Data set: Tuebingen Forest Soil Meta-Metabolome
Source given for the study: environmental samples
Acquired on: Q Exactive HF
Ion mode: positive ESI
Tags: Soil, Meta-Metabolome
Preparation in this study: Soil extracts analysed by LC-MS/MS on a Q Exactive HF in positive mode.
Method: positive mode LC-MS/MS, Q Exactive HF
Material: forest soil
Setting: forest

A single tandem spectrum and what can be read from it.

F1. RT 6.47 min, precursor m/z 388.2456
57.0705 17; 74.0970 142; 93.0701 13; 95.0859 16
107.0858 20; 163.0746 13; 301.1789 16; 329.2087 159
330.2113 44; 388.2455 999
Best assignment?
C21H35NNaO4+; most likely C21H35NO4 as [M+Na]+. No structure assigned.
Peak assignments: 388.2455 C21H35NNaO4+ precursor; 329.2087 C19H30NaO3+; 163.0746 C10H11O2+; 107.0858 C8H11+; 95.0859 C7H11+; 93.0701 C7H9+; 74.0970 C4H12N+; 57.0705 C4H9+
